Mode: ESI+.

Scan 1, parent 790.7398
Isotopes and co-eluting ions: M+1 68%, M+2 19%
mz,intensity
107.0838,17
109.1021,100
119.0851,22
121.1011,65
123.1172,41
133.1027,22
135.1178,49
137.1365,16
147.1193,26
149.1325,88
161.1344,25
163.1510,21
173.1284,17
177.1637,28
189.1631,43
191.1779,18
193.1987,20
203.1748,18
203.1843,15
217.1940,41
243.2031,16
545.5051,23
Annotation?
Best ion formula, uncertain: C54H96NO2+. A better scan would help confirm this. Eluted at 541 s. Collision energy 20.
Peaks: 545.5051 C40H65+ | 217.1940 C16H25+ | 191.1779 C14H23+ | 189.1631 C14H21+ | 177.1637 C13H21+ | 149.1325 C11H17+ | 135.1178 C10H15+ | 123.1172 C9H15+ | 119.0851 C9H11+ | 109.1021 C8H13+
Structure candidates for C54H92O2 [M+NH4]+, most likely first: 0.25 CCCCCC=CCC=CCC=CCCCCCCCCCCCCC(=O)OC1CCC2(C)C(=CCC3C2CCC2(C)C(C(C)CCC(C)C(C)C)CCC32)C1 | 0.19 CCCCCC=CCC=CCCCCCCCCCCCCCCCC(=O)OC1CCC2(C)C(=CCC3C2CCC2(C)C(C(C)C=CC(C)C(C)C)CCC32)C1 | 0.56 not listed

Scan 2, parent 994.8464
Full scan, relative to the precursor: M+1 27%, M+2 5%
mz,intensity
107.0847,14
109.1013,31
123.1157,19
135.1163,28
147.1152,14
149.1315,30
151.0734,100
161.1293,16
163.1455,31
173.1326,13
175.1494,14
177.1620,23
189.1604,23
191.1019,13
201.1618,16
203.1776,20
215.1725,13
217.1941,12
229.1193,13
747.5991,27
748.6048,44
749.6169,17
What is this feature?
Fragments with one fitting formula: 173.1326 C13H17+, 135.1163 C10H15+, 109.1013 C8H13+. Eluted at 556 s. Collision energy 20.

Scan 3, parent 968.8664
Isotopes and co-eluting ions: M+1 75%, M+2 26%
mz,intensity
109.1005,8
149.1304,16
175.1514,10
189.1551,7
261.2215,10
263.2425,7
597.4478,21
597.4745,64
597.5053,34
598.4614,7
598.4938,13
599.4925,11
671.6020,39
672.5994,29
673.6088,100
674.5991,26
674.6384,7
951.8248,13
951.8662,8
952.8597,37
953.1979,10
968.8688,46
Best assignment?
Best ion formula, uncertain: C62H114NO6+. A better scan would help confirm this. Eluted at 573 s. Collision energy 20.
Peaks: 968.8688 precursor | 673.6088 C44H81O4+ | 672.5994 C44H80O4+• | 599.4925 C38H65NO4+• | 598.4938 C39H66O4+• | 597.5053 C36H69O6+ | 597.4745 C38H63NO4+• | 261.2215 C18H29O+ | 109.1005 C8H13+

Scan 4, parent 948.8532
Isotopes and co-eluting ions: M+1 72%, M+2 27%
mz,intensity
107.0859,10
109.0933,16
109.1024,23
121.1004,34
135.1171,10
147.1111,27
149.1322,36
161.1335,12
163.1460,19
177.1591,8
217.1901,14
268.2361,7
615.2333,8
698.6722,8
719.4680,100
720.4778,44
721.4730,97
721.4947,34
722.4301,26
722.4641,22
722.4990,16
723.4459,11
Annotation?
Fragments with one fitting formula: 149.1322 C11H17+, 135.1171 C10H15+, 107.0859 C8H11+. Eluted at 583 s. Collision energy 20.

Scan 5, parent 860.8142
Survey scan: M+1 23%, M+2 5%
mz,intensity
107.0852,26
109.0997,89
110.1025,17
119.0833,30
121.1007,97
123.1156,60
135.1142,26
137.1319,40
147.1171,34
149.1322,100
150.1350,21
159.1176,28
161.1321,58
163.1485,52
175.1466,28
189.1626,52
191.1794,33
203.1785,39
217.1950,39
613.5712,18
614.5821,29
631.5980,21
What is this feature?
Fragments with one fitting formula: 163.1485 C12H19+, 161.1321 C12H17+, 159.1176 C12H15+, 149.1322 C11H17+, 147.1171 C11H15+, 137.1319 C10H17+, 107.0852 C8H11+. Eluted at 584 s. Collision energy 20.

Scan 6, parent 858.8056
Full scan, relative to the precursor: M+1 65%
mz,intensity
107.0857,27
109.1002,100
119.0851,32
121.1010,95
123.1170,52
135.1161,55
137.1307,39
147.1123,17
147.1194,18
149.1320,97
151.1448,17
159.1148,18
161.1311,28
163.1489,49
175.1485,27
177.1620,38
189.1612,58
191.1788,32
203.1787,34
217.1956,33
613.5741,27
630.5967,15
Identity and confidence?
Fragments with one fitting formula: 163.1489 C12H19+, 149.1320 C11H17+, 147.1123 C6H15N2O2+, 135.1161 C10H15+, 123.1170 C9H15+, 119.0851 C9H11+, 107.0857 C8H11+. Eluted at 584 s. Collision energy 20.

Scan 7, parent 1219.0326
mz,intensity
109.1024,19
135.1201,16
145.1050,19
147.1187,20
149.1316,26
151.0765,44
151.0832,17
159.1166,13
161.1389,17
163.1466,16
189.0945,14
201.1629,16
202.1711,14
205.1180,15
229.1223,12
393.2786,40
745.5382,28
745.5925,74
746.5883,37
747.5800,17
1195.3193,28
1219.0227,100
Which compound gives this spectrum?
Fragments with one fitting formula: 161.1389 C6H17N4O+, 159.1166 C12H15+. Eluted at 634 s. Collision energy 20.

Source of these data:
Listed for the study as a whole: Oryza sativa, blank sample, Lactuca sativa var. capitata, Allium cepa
MS platform: Waters Xevo G2 Q-Tof
Run details: organism: Glehnia littoralis; tissue: leaf, stem
Study: Food lipidomics for 155 agricultural plant products
